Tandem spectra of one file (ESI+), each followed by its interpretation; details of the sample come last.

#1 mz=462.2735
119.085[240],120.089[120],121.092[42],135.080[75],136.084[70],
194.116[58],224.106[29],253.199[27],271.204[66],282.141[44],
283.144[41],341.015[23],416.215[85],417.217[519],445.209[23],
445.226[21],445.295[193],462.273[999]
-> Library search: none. Formula: undetermined. Precursor loses C2H7N to 417.217. By mass alone: 119.085 C9H11+. tR 41 s.

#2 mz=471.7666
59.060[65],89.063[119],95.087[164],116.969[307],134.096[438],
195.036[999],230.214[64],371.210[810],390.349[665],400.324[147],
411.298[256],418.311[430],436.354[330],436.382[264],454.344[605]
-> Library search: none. Formula: undetermined. By mass alone: 134.096 C9H12N+, 59.060 C2H7N2+. tR 49 s.

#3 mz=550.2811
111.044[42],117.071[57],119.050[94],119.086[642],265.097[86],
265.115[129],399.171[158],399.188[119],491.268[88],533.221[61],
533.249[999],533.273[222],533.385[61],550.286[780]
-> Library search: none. Formula: undetermined. By mass alone: 119.086 C9H11+, 117.071 C9H9+. tR 79 s.

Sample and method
Species: Homo sapiens
Sample: method: positive mode QTOF; material: fasted plasma; clinical group: healthy control
Study: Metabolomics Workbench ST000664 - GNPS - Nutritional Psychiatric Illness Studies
